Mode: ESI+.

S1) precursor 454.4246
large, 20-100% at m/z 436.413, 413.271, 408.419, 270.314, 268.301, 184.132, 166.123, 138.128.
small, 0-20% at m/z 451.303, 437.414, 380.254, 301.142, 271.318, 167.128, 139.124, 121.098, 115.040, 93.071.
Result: [M+H]+ of C28H55NO3; a weak lead is 10-(octadecylamino)-10-oxodecanoic acid, CCCCCCCCCCCCCCCCCCNC(=O)CCCCCCCCC(=O)O or something close to it. A better scan would help confirm this. Eluted at 575 s.
Assigned peaks: 138.128 C9H16N+; 166.123 C10H16NO+; 184.132 C10H18NO2+; 268.301 C18H38N+; 270.314 C18H40N+; 408.419 C27H54NO+ (CH2O2 lost)
Possible structures for C28H55NO3 [M+H]+ (probability): 10-(octadecylamino)-10-oxodecanoic acid, CCCCCCCCCCCCCCCCCCNC(=O)CCCCCCCCC(=O)O 0.66; something else 0.34

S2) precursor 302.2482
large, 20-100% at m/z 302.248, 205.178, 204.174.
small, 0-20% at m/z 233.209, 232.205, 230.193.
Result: Ion formula probably C20H32NO+. Eluted at 311 s.
Assigned peaks: 204.174 C14H22N+ (C6H10O lost); 232.205 C16H26N+ (C4H6O lost); 302.248 C20H32NO+ (precursor)

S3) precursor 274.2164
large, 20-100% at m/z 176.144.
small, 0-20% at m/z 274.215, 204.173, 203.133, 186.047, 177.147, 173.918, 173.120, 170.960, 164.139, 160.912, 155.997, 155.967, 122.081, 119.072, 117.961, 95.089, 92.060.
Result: Ion formula probably C18H28NO+. Eluted at 264 s.
Assigned peaks: 119.072 C8H9N+•; 176.144 C12H18N+ (C6H10O lost); 274.215 C18H28NO+ (precursor)

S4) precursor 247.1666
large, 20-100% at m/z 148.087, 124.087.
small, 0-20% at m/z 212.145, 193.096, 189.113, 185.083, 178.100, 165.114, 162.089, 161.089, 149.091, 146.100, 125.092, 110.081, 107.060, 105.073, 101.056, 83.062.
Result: The ion is C12H19N6+. A better scan would help confirm this. Eluted at 532 s.
Assigned peaks: 107.060 C6H7N2+; 124.087 C6H10N3+; 148.087 C8H10N3+ (C4H9N3 lost); 165.114 C8H13N4+ (C4H6N2 lost); 189.113 C10H13N4+ (C2H6N2 lost)

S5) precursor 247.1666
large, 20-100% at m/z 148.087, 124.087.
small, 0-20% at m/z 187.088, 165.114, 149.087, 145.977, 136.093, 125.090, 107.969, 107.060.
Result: The ion is C12H19N6+. A better scan would help confirm this. Eluted at 594 s.
Assigned peaks: 107.060 C6H7N2+; 124.087 C6H10N3+; 148.087 C8H10N3+ (C4H9N3 lost); 165.114 C8H13N4+ (C4H6N2 lost)

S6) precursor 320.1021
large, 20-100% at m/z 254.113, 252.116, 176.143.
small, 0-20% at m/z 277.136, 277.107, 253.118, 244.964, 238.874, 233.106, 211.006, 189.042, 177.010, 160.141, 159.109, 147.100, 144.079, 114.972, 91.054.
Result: Ion formula probably C15H20ClNNaO3+. Eluted at 356 s.
Assigned peaks: 91.054 C7H7+; 144.079 C8H11NNa+; 176.143 C12H18N+; 177.010 C10H6ClO+; 252.116 C14H19ClNO+ (CHNaO2 lost)

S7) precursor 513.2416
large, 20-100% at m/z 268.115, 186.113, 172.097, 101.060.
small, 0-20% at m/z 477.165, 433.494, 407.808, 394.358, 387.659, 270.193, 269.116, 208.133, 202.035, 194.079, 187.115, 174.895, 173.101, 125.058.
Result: Ion formula probably C22H38N2NaO10+. Eluted at 210 s.
Assigned peaks: 101.060 C5H9O2+; 172.097 C8H14NO3+; 186.113 C9H16NO3+; 194.079 C8H13NNaO3+; 202.035 C7H8NO6+; 208.133 C12H18NO2+; 268.115 C11H19NNaO5+

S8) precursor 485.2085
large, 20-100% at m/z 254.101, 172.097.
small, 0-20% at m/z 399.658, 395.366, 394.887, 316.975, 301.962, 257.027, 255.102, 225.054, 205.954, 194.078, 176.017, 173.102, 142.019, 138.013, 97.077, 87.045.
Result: Ion formula probably C20H34N2NaO10+. A better scan would help confirm this. Eluted at 176 s.
Assigned peaks: 87.045 C4H7O2+; 97.077 C5H9N2+; 172.097 C8H14NO3+; 176.017 C3H7NNaO6+; 205.954 C2HNNaO9+; 225.054 C14H9O3+; 254.101 C10H17NNaO5+; 257.027 C8H10NaO8+

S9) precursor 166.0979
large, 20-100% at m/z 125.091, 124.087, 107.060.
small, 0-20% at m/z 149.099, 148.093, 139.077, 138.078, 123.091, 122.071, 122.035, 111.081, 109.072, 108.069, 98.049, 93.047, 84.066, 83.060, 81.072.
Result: Ion formula probably C8H12N3O+. Eluted at 581 s.
Assigned peaks: 83.060 C4H7N2+ (C4H5NO lost); 107.060 C6H7N2+ (C2H5NO lost); 111.081 C7H11O+ (CHN3 lost); 122.035 C5H4N3O+ (C3H8 lost); 122.071 C6H8N3+ (C2H4O lost); 123.091 C7H11N2+ (HNCO lost); 124.087 C6H10N3+ (C2H2O lost)

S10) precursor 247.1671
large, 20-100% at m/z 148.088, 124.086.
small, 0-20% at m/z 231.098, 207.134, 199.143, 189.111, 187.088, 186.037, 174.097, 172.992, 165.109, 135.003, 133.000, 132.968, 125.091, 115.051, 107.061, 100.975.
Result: Ion formula probably C12H19N6+. A better scan would help confirm this. Eluted at 468 s.
Assigned peaks: 107.061 C6H7N2+; 124.086 C6H10N3+; 148.088 C8H10N3+ (C4H9N3 lost)

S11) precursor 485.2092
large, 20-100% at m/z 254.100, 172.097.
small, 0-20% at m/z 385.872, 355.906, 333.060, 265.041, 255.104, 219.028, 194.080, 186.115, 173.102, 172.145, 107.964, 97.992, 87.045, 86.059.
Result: Ion formula probably C20H34N2NaO10+. Eluted at 183 s.
Assigned peaks: 172.097 C8H14NO3+; 194.080 C10H12NO3+; 219.028 C11H7O5+; 254.100 C10H17NNaO5+

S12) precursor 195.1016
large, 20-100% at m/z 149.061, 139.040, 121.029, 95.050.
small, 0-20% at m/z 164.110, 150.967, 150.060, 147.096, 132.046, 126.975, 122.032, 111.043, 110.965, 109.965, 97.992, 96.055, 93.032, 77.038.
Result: Likely formula C11H14O3 ([M+H]+, ion C11H15O3+). Eluted at 365 s.
Assigned peaks: 77.038 C6H5+; 95.050 C6H7O+; 111.043 C6H7O2+ (C5H8O lost); 121.029 C7H5O2+ (C4H10O lost); 139.040 C7H7O3+ (C4H8 lost); 149.061 C9H9O2+ (C2H6O lost)
Possible structures for C11H14O3 [M+H]+ (probability): Butyl paraben, CCCCOC(=O)c1ccc(O)cc1 0.24; Isobutyl 4-hydroxybenzoate, CC(C)COC(=O)c1ccc(O)cc1 0.10; 4-Butoxybenzoic acid, CCCCOc1ccc(C(=O)O)cc1 0.08; something else 0.58

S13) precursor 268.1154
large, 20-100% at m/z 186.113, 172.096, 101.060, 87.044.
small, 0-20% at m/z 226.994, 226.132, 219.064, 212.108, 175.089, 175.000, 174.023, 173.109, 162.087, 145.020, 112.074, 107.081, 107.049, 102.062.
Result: Ion formula probably C11H19NNaO5+. Eluted at 211 s.
Assigned peaks: 87.044 C4H7O2+; 101.060 C5H9O2+; 107.049 C7H7O+; 112.074 C4H11NNaO+; 172.096 C8H14NO3+ (C3H5NaO2 lost); 186.113 C9H16NO3+ (C2H3NaO2 lost)

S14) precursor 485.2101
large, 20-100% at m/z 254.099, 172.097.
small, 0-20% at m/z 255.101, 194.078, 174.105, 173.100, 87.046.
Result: Ion formula probably C20H34N2NaO10+. Eluted at 181 s.
Assigned peaks: 172.097 C8H14NO3+; 194.078 C8H13NNaO3+; 254.099 C10H17NNaO5+

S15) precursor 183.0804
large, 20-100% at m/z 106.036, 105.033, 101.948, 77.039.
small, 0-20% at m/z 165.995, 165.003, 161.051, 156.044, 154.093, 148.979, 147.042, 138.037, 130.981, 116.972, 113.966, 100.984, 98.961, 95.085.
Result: Tentatively Benzophenone, O=C(c1ccccc1)c1ccccc1 (C13H10O, [M+H]+). Much of the strong signal is not assigned to this ion. Eluted at 352 s.

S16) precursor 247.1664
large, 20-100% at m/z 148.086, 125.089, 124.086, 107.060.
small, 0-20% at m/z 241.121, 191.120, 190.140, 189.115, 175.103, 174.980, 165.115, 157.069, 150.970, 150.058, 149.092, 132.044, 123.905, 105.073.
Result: The ion is C12H19N6+. A better scan would help confirm this. Eluted at 498 s.

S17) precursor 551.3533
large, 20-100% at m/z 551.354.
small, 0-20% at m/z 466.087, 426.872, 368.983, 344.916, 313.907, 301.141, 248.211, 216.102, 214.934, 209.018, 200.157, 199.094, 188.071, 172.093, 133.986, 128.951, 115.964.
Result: Ion formula probably C29H52NaO8+. This ion alone may not settle the call. Eluted at 438 s.

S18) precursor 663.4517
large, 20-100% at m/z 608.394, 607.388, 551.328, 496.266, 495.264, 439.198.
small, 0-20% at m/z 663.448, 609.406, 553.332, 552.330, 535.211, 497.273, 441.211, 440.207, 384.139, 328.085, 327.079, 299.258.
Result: [M+H]+ of C42H63O4P, probably Tris(2,4-di-tert-butylphenyl)phosphate, CC(C)(C)c1ccc(OP(=O)(Oc2ccc(C(C)(C)C)cc2C(C)(C)C)Oc2ccc(C(C)(C)C)cc2C(C)(C)C)c(C(C)(C)C)c1. Eluted at 560 s.
Assigned peaks: 495.264 C30H40O4P+; 551.328 C34H48O4P+; 609.406 C38H58O4P+ (C4H6 lost); 663.448 C42H64O4P+ (precursor)
Possible structures for C42H63O4P [M+H]+ (probability): Tris(2,4-di-tert-butylphenyl)phosphate, CC(C)(C)c1ccc(OP(=O)(Oc2ccc(C(C)(C)C)cc2C(C)(C)C)Oc2ccc(C(C)(C)C)cc2C(C)(C)C)c(C(C)(C)C)c1 0.80; something else 0.20

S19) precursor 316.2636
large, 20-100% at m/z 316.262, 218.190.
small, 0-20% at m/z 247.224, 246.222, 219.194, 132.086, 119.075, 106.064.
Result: Ion formula probably C21H34NO+. Eluted at 333 s.
Assigned peaks: 106.064 C7H8N+; 218.190 C15H24N+ (C6H10O lost); 246.222 C17H28N+ (C4H6O lost); 316.262 C21H34NO+ (precursor)

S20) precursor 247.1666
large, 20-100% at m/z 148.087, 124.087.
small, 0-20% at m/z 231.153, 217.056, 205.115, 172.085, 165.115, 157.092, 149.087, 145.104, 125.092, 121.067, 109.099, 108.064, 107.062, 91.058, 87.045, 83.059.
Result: The ion is C12H19N6+. A better scan would help confirm this. Eluted at 564 s.
Assigned peaks: 83.059 C4H7N2+; 124.087 C6H10N3+; 148.087 C8H10N3+ (C4H9N3 lost)

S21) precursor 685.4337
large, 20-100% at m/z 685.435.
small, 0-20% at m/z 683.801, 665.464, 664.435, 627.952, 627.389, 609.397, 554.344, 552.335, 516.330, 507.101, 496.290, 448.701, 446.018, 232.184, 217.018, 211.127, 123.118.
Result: Ion formula probably C42H63NaO4P+. This ion alone may not settle the call. Eluted at 565 s.

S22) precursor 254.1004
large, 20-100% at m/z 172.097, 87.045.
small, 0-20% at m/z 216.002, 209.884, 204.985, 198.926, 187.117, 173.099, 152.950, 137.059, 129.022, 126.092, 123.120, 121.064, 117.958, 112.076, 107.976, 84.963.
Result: Ion formula probably C10H17NNaO5+. This ion alone may not settle the call. Eluted at 182 s.
Assigned peaks: 87.045 C4H7O2+; 112.076 C6H10NO+; 121.064 C8H9O+; 126.092 C7H12NO+; 137.059 C8H9O2+; 172.097 C8H14NO3+ (C2H3NaO2 lost)

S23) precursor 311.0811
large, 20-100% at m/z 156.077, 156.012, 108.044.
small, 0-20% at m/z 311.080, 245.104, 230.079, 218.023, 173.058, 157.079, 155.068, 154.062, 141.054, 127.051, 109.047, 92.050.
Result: [M+H]+ of C12H14N4O4S, probably Sulfadimethoxine, COc1cc(NS(=O)(=O)c2ccc(N)cc2)nc(OC)n1. Eluted at 254 s.
Assigned peaks: 92.050 C6H6N+ from *c1ccc(N)cc1; 108.044 C6H6NO+; 127.051 C5H7N2O2+; 141.054 C7H9O3+; 154.062 C6H8N3O2+ from *Nc1cc(OC)nc(OC)n1; 156.012 C6H6NO2S+ from *S(=O)(=O)c1ccc(N)cc1; 156.077 C6H10N3O2+ from *Nc1cc(OC)nc(OC)n1; 173.058 C9H7N3O+•; 218.023 C6H8N3O4S+ from *S(=O)(=O)Nc1cc(OC)nc(OC)n1; 245.104 C12H13N4O2+ (H2O2S lost); 311.080 C12H15N4O4S+ (precursor)
Possible structures for C12H14N4O4S [M+H]+ (probability): Sulfadimethoxine, COc1cc(NS(=O)(=O)c2ccc(N)cc2)nc(OC)n1 0.78; sulphamoprine, COc1cc(OC)nc(NS(=O)(=O)c2ccc(N)cc2)n1 0.09; Sulfadoxine, COc1ncnc(NS(=O)(=O)c2ccc(N)cc2)c1OC 0.05; something else 0.08

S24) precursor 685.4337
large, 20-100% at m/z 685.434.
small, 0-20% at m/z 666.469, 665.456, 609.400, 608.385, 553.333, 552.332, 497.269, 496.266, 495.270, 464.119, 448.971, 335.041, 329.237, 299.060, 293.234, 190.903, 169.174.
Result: Ion formula probably C42H63NaO4P+. This ion alone may not settle the call. Eluted at 564 s.

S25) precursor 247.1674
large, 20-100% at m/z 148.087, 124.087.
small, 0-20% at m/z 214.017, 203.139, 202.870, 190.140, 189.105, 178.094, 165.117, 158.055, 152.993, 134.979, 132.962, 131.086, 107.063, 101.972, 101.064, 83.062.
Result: Ion formula probably C12H19N6+. A better scan would help confirm this. Eluted at 443 s.
Assigned peaks: 124.087 C6H10N3+; 148.087 C8H10N3+ (C4H9N3 lost)

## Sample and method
Organism: Rattus norvegicus
Mass spectrometer: maXis
Run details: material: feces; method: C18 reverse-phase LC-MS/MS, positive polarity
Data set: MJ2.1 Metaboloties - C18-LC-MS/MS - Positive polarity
Keywords: MJ2.1 metabolites
